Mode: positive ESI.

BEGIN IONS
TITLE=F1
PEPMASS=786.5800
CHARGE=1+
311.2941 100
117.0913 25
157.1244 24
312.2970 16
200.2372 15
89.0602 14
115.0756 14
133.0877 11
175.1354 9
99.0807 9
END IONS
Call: Small ions: 89.0602 C4H9O2+. Elutes at 7.0 min.

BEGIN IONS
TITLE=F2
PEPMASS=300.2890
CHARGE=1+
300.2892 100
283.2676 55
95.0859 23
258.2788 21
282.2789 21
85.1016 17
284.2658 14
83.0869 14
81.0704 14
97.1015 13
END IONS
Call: Composition C18H38NO2+; not identified further. Elutes at 5.5 min.
Peaks:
m/z 300.2892 precursor
m/z 282.2789 C18H36NO+ (loss of H2O)
m/z 258.2788 C16H36NO+ (loss of C2H2O)
m/z 97.1015 C7H13+
m/z 95.0859 C7H11+
m/z 85.1016 C6H13+
m/z 81.0704 C6H9+

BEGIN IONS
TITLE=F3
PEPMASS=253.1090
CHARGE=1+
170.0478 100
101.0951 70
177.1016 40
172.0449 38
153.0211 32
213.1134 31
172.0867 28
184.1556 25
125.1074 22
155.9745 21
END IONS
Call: Small ions: 172.0867 C10H10N3+, 125.1074 C7H13N2+. Tentative formulas, best first: C14H13N4O+, score 0.39. Elutes at 7.8 min.

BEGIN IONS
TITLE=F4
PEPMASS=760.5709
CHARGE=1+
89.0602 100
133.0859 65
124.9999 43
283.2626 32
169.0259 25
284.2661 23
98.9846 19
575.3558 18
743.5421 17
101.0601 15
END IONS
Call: Small ions: 89.0602 C4H9O2+. Often a marker: 89.0602 (polyethylene glycol unit); isomers are possible. Elutes at 6.4 min.

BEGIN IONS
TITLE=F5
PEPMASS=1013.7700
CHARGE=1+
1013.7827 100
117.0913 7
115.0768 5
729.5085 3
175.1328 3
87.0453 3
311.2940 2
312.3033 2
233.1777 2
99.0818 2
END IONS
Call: No annotation. Elutes at 7.5 min.

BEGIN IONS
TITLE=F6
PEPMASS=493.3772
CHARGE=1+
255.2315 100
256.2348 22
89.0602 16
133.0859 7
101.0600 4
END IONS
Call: [M+H]+ of C26H52O8; a weak lead is CCCCCCCCCCCCCC(=O)OCCOCCOCCOCCOCCOCCO or something close to it. Elutes at 5.6 min.
Candidates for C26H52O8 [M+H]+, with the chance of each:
CCCCCCCCCCCCCC(=O)OCCOCCOCCOCCOCCOCCO: 0.67
other: 0.33
Peaks:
m/z 255.2315 C16H31O2+
m/z 101.0600 C5H9O2+
m/z 89.0602 C4H9O2+

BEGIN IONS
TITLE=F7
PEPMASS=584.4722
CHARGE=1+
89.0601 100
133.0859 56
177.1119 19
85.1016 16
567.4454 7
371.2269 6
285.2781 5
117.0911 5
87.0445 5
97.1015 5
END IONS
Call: [M+NH4]+ of C30H62O9; a weak lead is CCCCCCCCCCCCCCOCCOCCOCCOCCOCCOCCOCCOCCO or something close to it. Likely class: Organooxygen compounds. Elutes at 5.7 min.
Candidates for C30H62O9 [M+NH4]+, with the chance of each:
CCCCCCCCCCCCCCOCCOCCOCCOCCOCCOCCOCCOCCO: 0.65
other: 0.35
Peaks:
m/z 567.4454 C30H63O9+ (loss of NH3)
m/z 371.2269 C16H35O9+
m/z 285.2781 C18H37O2+
m/z 117.0911 C6H13O2+
m/z 97.1015 C7H13+
m/z 89.0601 C4H9O2+
m/z 87.0445 C4H7O2+
m/z 85.1016 C6H13+

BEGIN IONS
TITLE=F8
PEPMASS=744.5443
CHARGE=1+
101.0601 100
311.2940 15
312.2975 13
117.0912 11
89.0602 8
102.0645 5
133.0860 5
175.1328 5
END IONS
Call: Ion formula probably C37H78NO13+. Elutes at 6.4 min.
Peaks:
m/z 311.2940 C20H39O2+
m/z 175.1328 C9H19O3+
m/z 117.0912 C6H13O2+
m/z 101.0601 C5H9O2+
m/z 89.0602 C4H9O2+

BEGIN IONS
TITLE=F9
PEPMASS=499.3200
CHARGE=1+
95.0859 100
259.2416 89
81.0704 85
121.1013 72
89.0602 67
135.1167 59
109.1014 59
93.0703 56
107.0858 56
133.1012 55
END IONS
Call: Small ions: 135.1167 C10H15+, 121.1013 C9H13+, 109.1014 C8H13+, 107.0858 C8H11+, 95.0859 C7H11+, 93.0703 C7H9+, 89.0602 C4H9O2+, 81.0704 C6H9+. Often a marker: 89.0602 (polyethylene glycol unit); isomers are possible. Tentative formulas, best first: C27H48O6P+, score 0.10. Elutes at 5.5 min.

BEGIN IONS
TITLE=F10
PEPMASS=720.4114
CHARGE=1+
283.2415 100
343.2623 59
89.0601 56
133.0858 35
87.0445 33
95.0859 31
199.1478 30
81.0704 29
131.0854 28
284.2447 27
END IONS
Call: Small ions: 131.0854 C10H11+, 95.0859 C7H11+, 89.0601 C4H9O2+, 87.0445 C4H7O2+, 81.0704 C6H9+. Often a marker: 89.0601 (polyethylene glycol unit); isomers are possible. Tentative formulas, best first: C42H58NO9+, score 0.13. Elutes at 5.4 min.

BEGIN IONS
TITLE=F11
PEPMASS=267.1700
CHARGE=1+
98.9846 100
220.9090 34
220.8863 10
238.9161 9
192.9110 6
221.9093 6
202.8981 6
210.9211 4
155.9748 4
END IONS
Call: [M+H]+ of C12H27O4P; a weak lead is Tributyl phosphate, CCCCOP(=O)(OCCCC)OCCCC or something close to it. Likely class: Organic phosphoric acids and derivatives. Elutes at 7.8 min.
Candidates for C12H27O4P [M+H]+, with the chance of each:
Tributyl phosphate, CCCCOP(=O)(OCCCC)OCCCC: 0.47
Triisobutyl phosphate, CC(C)COP(=O)(OCC(C)C)OCC(C)C: 0.04
other: 0.49
Peaks:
m/z 98.9846 H4O4P+

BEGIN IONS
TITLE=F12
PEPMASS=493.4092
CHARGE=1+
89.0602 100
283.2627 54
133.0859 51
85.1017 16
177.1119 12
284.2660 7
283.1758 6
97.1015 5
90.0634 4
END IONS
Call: [M+H]+ of C27H56O7; a weak lead is CCCCCCCCCCCCCCCOCCOCCOCCOCCOCCOCCO or something close to it. Likely class: Organooxygen compounds. Elutes at 5.8 min.
Candidates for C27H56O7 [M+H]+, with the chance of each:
CCCCCCCCCCCCCCCOCCOCCOCCOCCOCCOCCO: 0.53
other: 0.47
Peaks:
m/z 283.1758 C12H27O7+
m/z 97.1015 C7H13+
m/z 85.1017 C6H13+

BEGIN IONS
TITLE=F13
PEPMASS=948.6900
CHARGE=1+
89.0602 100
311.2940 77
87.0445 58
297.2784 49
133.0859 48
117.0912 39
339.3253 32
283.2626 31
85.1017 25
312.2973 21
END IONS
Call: Small ions: 89.0602 C4H9O2+, 87.0445 C4H7O2+, 85.1017 C6H13+. Often a marker: 89.0602 (polyethylene glycol unit); isomers are possible. Elutes at 5.9 min.

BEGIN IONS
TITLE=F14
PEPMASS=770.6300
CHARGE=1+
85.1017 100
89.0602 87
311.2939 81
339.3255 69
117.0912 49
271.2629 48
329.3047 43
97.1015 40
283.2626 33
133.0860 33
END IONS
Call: Ion formula probably C41H88NO11+. Elutes at 6.4 min.
Peaks:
m/z 339.3255 C22H43O2+
m/z 329.3047 C20H41O3+
m/z 311.2939 C20H39O2+
m/z 283.2626 C18H35O2+
m/z 271.2629 C17H35O2+
m/z 117.0912 C6H13O2+
m/z 97.1015 C7H13+
m/z 85.1017 C6H13+

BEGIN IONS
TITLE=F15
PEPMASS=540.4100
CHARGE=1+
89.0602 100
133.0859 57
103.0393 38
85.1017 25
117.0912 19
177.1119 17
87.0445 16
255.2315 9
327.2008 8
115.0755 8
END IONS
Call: Ion formula probably C27H58NO9+. The call may need more than this one scan. Elutes at 5.6 min.
Candidates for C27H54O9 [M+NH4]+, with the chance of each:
CCCCCCCCCCCC(=O)OCCOCCOCCOCCOCCOCCOCCOC: 0.24
other: 0.76
Peaks:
m/z 327.2008 C14H31O8+
m/z 255.2315 C16H31O2+
m/z 117.0912 C6H13O2+
m/z 115.0755 C6H11O2+
m/z 103.0393 C4H7O3+
m/z 89.0602 C4H9O2+
m/z 87.0445 C4H7O2+
m/z 85.1017 C6H13+

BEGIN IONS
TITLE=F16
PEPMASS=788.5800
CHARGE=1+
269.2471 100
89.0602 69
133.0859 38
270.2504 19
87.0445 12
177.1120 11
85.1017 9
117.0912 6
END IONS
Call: Ion formula probably C40H83O14+. What was isolated is the M+1 isotope of that ion. Elutes at 5.6 min.

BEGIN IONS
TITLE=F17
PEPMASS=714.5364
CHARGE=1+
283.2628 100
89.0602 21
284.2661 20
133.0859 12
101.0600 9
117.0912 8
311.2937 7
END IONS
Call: [M+NH4]+ of C36H72O12; probably CCCCCCCCCCCCCCCC(=O)OCCOCCOCCOCCOCCOCCOCCOCCOCCOCCO or a near isomer. Elutes at 6.4 min.
Candidates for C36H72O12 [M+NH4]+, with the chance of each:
CCCCCCCCCCCCCCCC(=O)OCCOCCOCCOCCOCCOCCOCCOCCOCCOCCO: 0.72
other: 0.28
Peaks:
m/z 311.2937 C20H39O2+
m/z 283.2628 C18H35O2+
m/z 117.0912 C6H13O2+
m/z 101.0600 C5H9O2+
m/z 89.0602 C4H9O2+

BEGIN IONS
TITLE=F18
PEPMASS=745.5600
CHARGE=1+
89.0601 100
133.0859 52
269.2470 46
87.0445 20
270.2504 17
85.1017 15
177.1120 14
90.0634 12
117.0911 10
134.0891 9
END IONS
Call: Small ions: 89.0601 C4H9O2+, 87.0445 C4H7O2+, 85.1017 C6H13+. Often a marker: 89.0601 (polyethylene glycol unit); isomers are possible. Elutes at 5.7 min.

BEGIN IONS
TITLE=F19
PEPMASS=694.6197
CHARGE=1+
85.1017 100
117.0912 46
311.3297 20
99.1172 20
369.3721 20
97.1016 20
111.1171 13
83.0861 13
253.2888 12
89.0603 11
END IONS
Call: Small ions: 111.1171 C8H15+, 99.1172 C7H15+, 97.1016 C7H13+, 89.0603 C4H9O2+, 85.1017 C6H13+, 83.0861 C6H11+. Elutes at 6.6 min.

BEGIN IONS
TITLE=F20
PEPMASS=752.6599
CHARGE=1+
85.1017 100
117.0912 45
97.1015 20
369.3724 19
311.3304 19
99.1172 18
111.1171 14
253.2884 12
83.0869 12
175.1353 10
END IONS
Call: Likely formula C42H86O9 ([M+NH4]+, ion C42H90NO9+). Elutes at 7.0 min.
Candidates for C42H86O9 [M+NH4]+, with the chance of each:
CCCCCCCCCCCCCCCCCCOCC(C)OCC(C)OCC(C)OCC(C)OCC(C)OCC(C)OCC(C)OCC(C)O (in silico): 0.20
other: 0.80
Peaks:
m/z 369.3724 C24H49O2+
m/z 311.3304 C21H43O+
m/z 253.2884 C18H37+
m/z 175.1353 C12H17N+•
m/z 117.0912 C6H13O2+
m/z 111.1171 C8H15+
m/z 99.1172 C7H15+
m/z 97.1015 C7H13+
m/z 85.1017 C6H13+

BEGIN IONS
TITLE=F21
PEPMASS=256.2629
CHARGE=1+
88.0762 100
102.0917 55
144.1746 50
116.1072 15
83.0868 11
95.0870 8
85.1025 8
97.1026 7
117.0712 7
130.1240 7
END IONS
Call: Tentative formulas, best first: C16H34NO+, score 0.79. If right, neutral C16H33NO, [M+H]+. Under C16H34NO+: assigned ions: 144.1746 C9H22N+, 116.1072 C6H14NO+, 102.0917 C5H12NO+, 88.0762 C4H10NO+. Elutes at 5.7 min.

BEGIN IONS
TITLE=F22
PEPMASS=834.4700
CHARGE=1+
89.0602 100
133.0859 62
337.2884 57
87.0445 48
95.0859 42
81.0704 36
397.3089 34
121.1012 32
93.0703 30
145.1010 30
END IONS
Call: Small ions: 145.1010 C11H13+, 121.1012 C9H13+, 95.0859 C7H11+, 93.0703 C7H9+, 89.0602 C4H9O2+, 87.0445 C4H7O2+, 81.0704 C6H9+. Often a marker: 89.0602 (polyethylene glycol unit); isomers are possible. Elutes at 5.5 min.

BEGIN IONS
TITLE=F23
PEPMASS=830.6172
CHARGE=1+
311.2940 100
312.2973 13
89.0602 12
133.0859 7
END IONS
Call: [M+NH4]+ of C42H84O14; probably CCCCCCCCCCCCCCCCCC(=O)OCCOCCOCCOCCOCCOCCOCCOCCOCCOCCOCCOCCO or a near isomer. Elutes at 6.2 min.
Candidates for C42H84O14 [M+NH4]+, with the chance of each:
CCCCCCCCCCCCCCCCCC(=O)OCCOCCOCCOCCOCCOCCOCCOCCOCCOCCOCCOCCO: 0.73
other: 0.27
Peaks:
m/z 311.2940 C20H39O2+
m/z 89.0602 C4H9O2+

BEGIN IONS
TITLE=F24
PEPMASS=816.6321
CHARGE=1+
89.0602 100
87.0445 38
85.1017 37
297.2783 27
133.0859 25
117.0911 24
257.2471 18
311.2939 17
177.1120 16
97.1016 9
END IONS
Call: Small ions: 97.1016 C7H13+, 89.0602 C4H9O2+, 87.0445 C4H7O2+, 85.1017 C6H13+. Often a marker: 89.0602 (polyethylene glycol unit); isomers are possible. Elutes at 5.9 min.

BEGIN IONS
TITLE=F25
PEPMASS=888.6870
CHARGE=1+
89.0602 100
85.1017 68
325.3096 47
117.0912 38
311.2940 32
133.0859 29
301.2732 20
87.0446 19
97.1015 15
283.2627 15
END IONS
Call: Small ions: 97.1015 C7H13+, 89.0602 C4H9O2+, 87.0446 C4H7O2+, 85.1017 C6H13+. Often a marker: 89.0602 (polyethylene glycol unit); isomers are possible. Elutes at 6.1 min.

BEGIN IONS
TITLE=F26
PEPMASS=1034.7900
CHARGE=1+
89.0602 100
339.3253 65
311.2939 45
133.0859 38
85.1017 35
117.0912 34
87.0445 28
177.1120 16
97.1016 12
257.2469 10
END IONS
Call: Small ions: 97.1016 C7H13+, 89.0602 C4H9O2+, 87.0445 C4H7O2+, 85.1017 C6H13+. Often a marker: 89.0602 (polyethylene glycol unit); isomers are possible. Elutes at 6.2 min.

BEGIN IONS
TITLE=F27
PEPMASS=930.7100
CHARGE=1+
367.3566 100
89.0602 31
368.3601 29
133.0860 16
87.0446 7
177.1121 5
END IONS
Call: Small ions: 89.0602 C4H9O2+, 87.0446 C4H7O2+. Often a marker: 89.0602 (polyethylene glycol unit); isomers are possible. Elutes at 6.6 min.

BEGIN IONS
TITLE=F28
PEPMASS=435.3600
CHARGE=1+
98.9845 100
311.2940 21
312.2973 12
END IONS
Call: Ion formula probably C24H52O4P+. Elutes at 6.0 min.
Candidates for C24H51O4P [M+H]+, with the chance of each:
didodecyl hydrogen phosphate, CCCCCCCCCCCCOP(=O)(O)OCCCCCCCCCCCC: 0.49
other: 0.51
Peaks:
m/z 98.9845 H4O4P+

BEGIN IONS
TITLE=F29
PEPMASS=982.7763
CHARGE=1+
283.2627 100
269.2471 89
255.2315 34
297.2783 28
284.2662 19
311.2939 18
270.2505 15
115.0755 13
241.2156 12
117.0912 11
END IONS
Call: No annotation. Elutes at 6.8 min.

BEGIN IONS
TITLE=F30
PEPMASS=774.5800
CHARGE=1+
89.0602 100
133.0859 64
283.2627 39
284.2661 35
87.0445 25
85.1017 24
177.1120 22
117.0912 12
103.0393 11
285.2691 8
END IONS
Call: Small ions: 103.0393 C4H7O3+, 89.0602 C4H9O2+, 87.0445 C4H7O2+, 85.1017 C6H13+. Often a marker: 89.0602 (polyethylene glycol unit); isomers are possible. Elutes at 5.7 min.

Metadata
Organism or sample type: Homo sapiens
Acquired on: Q Exactive
Preparation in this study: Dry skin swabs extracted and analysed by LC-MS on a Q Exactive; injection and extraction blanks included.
Sample metadata: clinical group: pre rupture; material: skin swab, left hip (dry swab); time: 4 days since placement
Data set: Swabs from Forensics Body Decomposition Project
Keywords: Corpse, Swab, Decomposition
